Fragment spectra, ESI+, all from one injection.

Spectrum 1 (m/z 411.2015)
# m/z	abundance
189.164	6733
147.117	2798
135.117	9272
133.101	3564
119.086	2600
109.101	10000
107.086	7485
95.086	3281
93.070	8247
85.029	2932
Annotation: Assigned ions: 189.164 C14H21+, 135.117 C10H15+, 133.101 C10H13+, 109.101 C8H13+, 107.086 C8H11+, 93.070 C7H9+. Tentative composition C21H31O8+. (p = 0.81). RT = 3.5 min

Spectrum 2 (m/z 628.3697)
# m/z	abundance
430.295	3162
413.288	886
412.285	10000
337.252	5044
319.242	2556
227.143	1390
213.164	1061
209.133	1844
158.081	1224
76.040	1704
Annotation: Main product ions: 430.295 C26H40NO4+, 337.252 C24H33O+. Ion C32H54NO11+, likely [M+H]+ of C32H53NO11; structure open. (p = 0.97). RT = 3.5 min.
Structure candidates for C32H53NO11 [M+H]+, most likely first: CC(CCC(=O)NCC(=O)O)C1CCC2C3C(O)CC4CC(OC5OC(CO)C(O)C(O)C5O)CCC4(C)C3CC(O)C12C (in silico), p=0.08; CC(CCC(=O)NCC(=O)O)C1CCC2C3C(O)CC4CC(O)CCC4(C)C3CC(OC3OC(CO)C(O)C(O)C3O)C12C (in silico), p=0.03; none of these, p=0.89

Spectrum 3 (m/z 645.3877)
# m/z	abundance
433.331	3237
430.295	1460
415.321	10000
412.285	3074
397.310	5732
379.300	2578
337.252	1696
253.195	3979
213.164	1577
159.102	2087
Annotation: Fragments: 433.331 C27H45O4+, 415.321 C27H43O3+, 253.195 C19H25+, 159.102 C8H15O3+. Tentative composition C33H57O12+. (p = 0.59). RT = 3.5 min

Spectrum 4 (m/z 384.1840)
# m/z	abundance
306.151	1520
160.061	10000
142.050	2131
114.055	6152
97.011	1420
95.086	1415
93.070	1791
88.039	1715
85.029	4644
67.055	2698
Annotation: Formula candidates: C19H30NO5S+ (100% of fragment height). If right, neutral C19H29NO5S, [M+H]+. By mass alone: 142.050 C6H8NO3+, 114.055 C5H8NO2+, 95.086 C7H11+, 93.070 C7H9+, 88.039 C3H6NO2+, 85.029 C4H5O2+, 67.055 C5H7+. RT = 3.6 min

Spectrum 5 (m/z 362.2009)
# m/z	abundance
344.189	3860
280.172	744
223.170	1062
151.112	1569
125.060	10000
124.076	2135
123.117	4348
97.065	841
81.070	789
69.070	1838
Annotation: Assigned ions: 344.189 C17H30NO4S+, 125.060 C7H9O2+, 123.117 C9H15+. Tentative composition C17H32NO5S+. (p = 0.50). RT = 3.6 min

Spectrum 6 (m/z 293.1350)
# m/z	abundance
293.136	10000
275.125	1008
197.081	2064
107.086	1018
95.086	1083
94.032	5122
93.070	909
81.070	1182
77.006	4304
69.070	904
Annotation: Tentative composition C14H22NaO5+. A better scan would help confirm this. (p = 0.63). RT = 3.6 min

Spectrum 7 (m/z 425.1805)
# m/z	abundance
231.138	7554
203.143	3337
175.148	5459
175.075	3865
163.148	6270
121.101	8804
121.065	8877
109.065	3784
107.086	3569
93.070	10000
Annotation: Fragments: 121.101 C9H13+, 121.065 C8H9O+, 93.070 C7H9+. Tentative composition C21H29O9+. (p = 0.89). RT = 3.6 min

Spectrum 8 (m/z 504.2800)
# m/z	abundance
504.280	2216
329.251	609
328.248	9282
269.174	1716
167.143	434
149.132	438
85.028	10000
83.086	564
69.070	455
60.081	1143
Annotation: Tentative composition C24H42NO10+. A better scan would help confirm this. (p = 0.79). RT = 3.6 min

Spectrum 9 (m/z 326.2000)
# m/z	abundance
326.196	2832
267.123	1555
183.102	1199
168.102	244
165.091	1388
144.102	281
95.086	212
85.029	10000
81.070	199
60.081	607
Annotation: By mass alone: 85.029 C4H5O2+, 60.081 C3H10N+. RT = 3.6 min

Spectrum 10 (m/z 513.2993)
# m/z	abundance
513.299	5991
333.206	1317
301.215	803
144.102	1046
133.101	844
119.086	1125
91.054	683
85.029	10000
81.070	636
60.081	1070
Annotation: Formula candidates: C26H45N2O6S+ (100% of fragment height). By mass alone: 144.102 C7H14NO2+, 133.101 C10H13+, 119.086 C9H11+, 91.054 C7H7+, 85.029 C4H5O2+, 81.070 C6H9+, 60.081 C3H10N+. RT = 3.6 min

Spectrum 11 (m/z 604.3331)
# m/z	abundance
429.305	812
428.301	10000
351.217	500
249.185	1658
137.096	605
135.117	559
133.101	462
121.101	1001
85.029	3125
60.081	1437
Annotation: Main product ions: 428.301 C23H42NO6+, 249.185 C16H25O2+, 137.096 C9H13O+, 121.101 C9H13+, 85.029 C4H5O2+, 60.081 C3H10N+. Ion C29H50NO12+, likely [M+H]+ of C29H49NO12; structure open. (p = 0.81). RT = 3.7 min

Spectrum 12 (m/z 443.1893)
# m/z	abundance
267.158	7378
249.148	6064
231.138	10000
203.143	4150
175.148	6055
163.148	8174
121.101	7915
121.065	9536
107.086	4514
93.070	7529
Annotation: Tentative composition C21H31O10+. Another ion of the same compound would help confirm this. (p = 0.53). RT = 3.7 min

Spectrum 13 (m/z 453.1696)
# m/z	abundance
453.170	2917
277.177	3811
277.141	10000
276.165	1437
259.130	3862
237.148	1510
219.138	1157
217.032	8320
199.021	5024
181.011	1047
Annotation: Formula candidates: C21H29N2O7S+ (93% of fragment height). RT = 3.7 min

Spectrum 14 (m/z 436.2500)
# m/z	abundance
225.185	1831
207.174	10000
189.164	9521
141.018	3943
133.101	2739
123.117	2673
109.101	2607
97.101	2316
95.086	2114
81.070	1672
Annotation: Formula candidates: C27H34NO4+ (100% of fragment height). By mass alone: 133.101 C10H13+, 123.117 C9H15+, 109.101 C8H13+, 97.101 C7H13+, 95.086 C7H11+, 81.070 C6H9+. RT = 3.7 min

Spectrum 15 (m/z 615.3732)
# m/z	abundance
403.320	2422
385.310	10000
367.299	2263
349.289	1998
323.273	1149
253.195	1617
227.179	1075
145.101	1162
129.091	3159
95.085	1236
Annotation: Assigned ions: 403.320 C26H43O3+, 385.310 C26H41O2+, 129.091 C7H13O2+. Ion C32H55O11+, likely [M+H]+ of C32H54O11; structure open. Likely class: Steroids and steroid derivatives. (p = 0.79). RT = 3.8 min

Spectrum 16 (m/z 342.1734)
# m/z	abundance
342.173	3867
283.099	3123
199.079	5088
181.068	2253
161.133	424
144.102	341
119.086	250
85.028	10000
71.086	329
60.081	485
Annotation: Tentative composition C17H28NO4S+. Another ion of the same compound would help confirm this. (p = 0.73). RT = 3.8 min

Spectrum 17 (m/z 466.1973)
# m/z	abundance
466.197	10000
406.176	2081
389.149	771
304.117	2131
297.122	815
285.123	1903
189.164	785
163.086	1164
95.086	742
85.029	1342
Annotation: Peaks explained: 406.176 C23H24N3O4+, 304.117 C16H18NO5+, 285.123 C16H17N2O3+. Tentative composition C25H28N3O6+. (p = 0.57). RT = 3.8 min

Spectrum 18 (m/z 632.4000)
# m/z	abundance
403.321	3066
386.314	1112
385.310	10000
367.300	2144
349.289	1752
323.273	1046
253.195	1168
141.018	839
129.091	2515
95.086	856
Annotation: Peaks explained: 403.321 C26H43O3+, 129.091 C7H13O2+. Ion C32H58NO11+, likely [M+NH4]+ of C32H54O11; structure open. RT = 3.8 min

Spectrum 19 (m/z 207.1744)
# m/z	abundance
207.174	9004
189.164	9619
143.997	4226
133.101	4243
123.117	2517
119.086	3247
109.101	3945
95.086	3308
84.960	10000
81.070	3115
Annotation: Composition C14H23O+; not identified further. (p = 1.00). RT = 3.8 min

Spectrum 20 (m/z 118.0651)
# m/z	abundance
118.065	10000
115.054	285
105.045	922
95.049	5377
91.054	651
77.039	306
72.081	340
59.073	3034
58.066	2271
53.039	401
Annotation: Fragment formulas: 91.054 C7H7+, 53.039 C4H5+. Composition C8H8N+; not identified further. RT = 3.8 min

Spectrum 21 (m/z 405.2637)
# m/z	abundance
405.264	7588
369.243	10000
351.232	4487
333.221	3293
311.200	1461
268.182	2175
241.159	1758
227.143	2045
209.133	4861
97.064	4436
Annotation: Main product ions: 369.243 C24H33O3+, 351.232 C24H31O2+, 333.221 C24H29O+, 209.133 C16H17+. [M+H]+ of C24H36O5; a weak lead is 7alpha,12alpha-dihydroxy-3-oxochol-4-en-24-oate, CC(CCC(=O)O)C1CCC2C3C(O)CC4=CC(=O)CCC4(C)C3CC(O)C12C or something close to it. (p = 0.51). RT = 3.8 min.
Structure candidates for C24H36O5 [M+H]+, most likely first: 7alpha,12alpha-dihydroxy-3-oxochol-4-en-24-oate, CC(CCC(=O)O)C1CCC2C3C(O)CC4=CC(=O)CCC4(C)C3CC(O)C12C, p=0.36; 3alpha,12alpha-Dihydroxy-6-oxo-5beta-chol-7-en-24-oic Acid, CC(CCC(=O)O)C1CCC2C3=CC(=O)C4CC(O)CCC4(C)C3CC(O)C21C, p=0.12; none of these, p=0.52

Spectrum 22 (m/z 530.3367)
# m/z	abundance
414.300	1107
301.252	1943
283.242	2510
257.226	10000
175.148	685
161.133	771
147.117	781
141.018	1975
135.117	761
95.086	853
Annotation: By mass alone: 161.133 C12H17+, 147.117 C11H15+, 135.117 C10H15+, 95.086 C7H11+. RT = 3.8 min

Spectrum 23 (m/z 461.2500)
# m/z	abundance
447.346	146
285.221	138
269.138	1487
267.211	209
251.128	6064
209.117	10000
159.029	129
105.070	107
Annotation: Tentative composition C24H38NaO7+. Another ion of the same compound would help confirm this. (p = 0.51). RT = 3.8 min

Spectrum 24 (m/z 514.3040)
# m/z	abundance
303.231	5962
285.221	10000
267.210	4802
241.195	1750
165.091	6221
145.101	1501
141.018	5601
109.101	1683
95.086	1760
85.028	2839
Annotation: Formula candidates: C23H48NO9S+ (100% of fragment height). By mass alone: 145.101 C11H13+, 109.101 C8H13+, 95.086 C7H11+, 85.028 C4H5O2+. RT = 3.8 min

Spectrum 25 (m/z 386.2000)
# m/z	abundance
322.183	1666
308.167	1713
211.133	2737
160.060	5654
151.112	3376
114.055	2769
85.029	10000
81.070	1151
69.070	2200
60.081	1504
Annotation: Peaks explained: 211.133 C12H19O3+, 160.060 C6H10NO4+, 151.112 C10H15O+, 114.055 C5H8NO2+, 85.029 C4H5O2+, 69.070 C5H9+. Tentative composition C19H32NO5S+. (p = 0.81). RT = 3.8 min

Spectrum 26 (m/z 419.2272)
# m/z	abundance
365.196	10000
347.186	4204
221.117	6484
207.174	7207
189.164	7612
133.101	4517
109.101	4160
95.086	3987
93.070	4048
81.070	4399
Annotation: Fragments: 365.196 C20H29O6+, 221.117 C13H17O3+, 207.174 C14H23O+, 189.164 C14H21+, 133.101 C10H13+, 81.070 C6H9+. Tentative composition C20H35O9+. (p = 0.50). RT = 3.9 min

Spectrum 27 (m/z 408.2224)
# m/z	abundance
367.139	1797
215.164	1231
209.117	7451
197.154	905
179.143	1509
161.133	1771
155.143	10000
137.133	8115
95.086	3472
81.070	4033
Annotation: Assigned ions: 209.117 C12H17O3+, 155.143 C10H19O+, 137.133 C10H17+. Ion C18H34NO9+, likely [M+NH4]+ of C18H30O9; structure open. (p = 0.79). RT = 3.9 min

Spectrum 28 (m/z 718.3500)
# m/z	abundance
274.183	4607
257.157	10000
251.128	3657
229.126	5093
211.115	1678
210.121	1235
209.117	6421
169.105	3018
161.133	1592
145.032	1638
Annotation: By mass alone: 161.133 C12H17+. RT = 3.9 min

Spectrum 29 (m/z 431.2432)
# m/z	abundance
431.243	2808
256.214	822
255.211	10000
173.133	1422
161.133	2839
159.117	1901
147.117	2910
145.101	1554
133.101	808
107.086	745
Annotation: Main product ions: 255.211 C19H27+, 161.133 C12H17+, 159.117 C12H15+, 147.117 C11H15+. Likely Androsterone glucuronide, CC12CCC3C(CCC4CC(OC5OC(C(=O)O)C(O)C(O)C5O)CCC43C)C1CCC2=O or a close isomer (C25H38O8, [M+H-2H2O]+). (p = 0.82). RT = 3.9 min.
Structure candidates for C25H38O8 [M+H-2H2O]+, most likely first: Androsterone glucuronide, CC12CCC3C(CCC4CC(OC5OC(C(=O)O)C(O)C(O)C5O)CCC43C)C1CCC2=O, p=0.82; 5alpha-dihydrotestosterone 17-O-(beta-glucuronate), CC12CCC(=O)CC1CCC1C2CCC2(C)C(OC3OC(C(=O)O)C(O)C(O)C3O)CCC12, p=0.06; none of these, p=0.12

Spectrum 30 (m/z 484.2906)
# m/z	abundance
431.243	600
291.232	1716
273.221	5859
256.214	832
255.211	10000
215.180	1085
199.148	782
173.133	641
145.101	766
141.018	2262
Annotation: Main product ions: 273.221 C19H29O+, 255.211 C19H27+, 141.018 C6H5O4+. Likely Androsterone glucuronide, CC12CCC3C(CCC4CC(OC5OC(C(=O)O)C(O)C(O)C5O)CCC43C)C1CCC2=O or a close isomer (C25H38O8, [M+NH4]+). (p = 0.75). RT = 3.9 min.
Structure candidates for C25H38O8 [M+NH4]+, most likely first: Androsterone glucuronide, CC12CCC3C(CCC4CC(OC5OC(C(=O)O)C(O)C(O)C5O)CCC43C)C1CCC2=O, p=0.75; 5alpha-dihydrotestosterone 17-O-(beta-glucuronate), CC12CCC(=O)CC1CCC1C2CCC2(C)C(OC3OC(C(=O)O)C(O)C(O)C3O)CCC12, p=0.05; none of these, p=0.20

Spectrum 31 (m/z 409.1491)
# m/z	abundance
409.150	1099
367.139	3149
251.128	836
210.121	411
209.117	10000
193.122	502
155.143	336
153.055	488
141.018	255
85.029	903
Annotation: Formula candidates: C20H25O9+ (92% of fragment height). If right, neutral C20H24O9, [M+H]+. Assuming C20H25O9+: fragments: 367.139 C18H23O8+, 251.128 C14H19O4+, 209.117 C12H17O3+, 193.122 C12H17O2+, 153.055 C8H9O3+, 85.029 C4H5O2+. Precursor loses C2H2O to 367.139. RT = 3.9 min

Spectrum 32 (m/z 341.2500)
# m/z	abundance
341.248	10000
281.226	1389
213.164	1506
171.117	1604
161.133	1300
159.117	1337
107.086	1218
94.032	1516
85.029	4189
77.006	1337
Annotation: Fragment formulas: 171.117 C13H15+, 85.029 C4H5O2+. Tentative composition C23H33O2+. (p = 0.74). RT = 3.9 min

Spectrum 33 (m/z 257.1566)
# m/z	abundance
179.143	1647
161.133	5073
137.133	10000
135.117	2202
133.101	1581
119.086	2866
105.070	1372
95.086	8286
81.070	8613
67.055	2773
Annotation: Peaks explained: 161.133 C12H17+, 137.133 C10H17+, 95.086 C7H11+, 81.070 C6H9+. Tentative composition C14H25O2S+. (p = 0.70). RT = 3.9 min

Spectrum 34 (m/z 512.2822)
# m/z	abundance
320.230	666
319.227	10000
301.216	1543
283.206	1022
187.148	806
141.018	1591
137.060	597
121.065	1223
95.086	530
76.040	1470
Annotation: By mass alone: 95.086 C7H11+, 76.040 C2H6NO2+. RT = 3.9 min

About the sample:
Sample origin: Homo sapiens
Acquired on: Q Exactive
Sample: material: urine; clinical group: healthy; extract: methanol; method: C18 positive ESI, Q Exactive
Study: Amerindians UrbanizationGradient
Tags: feces, urine, skin, urban
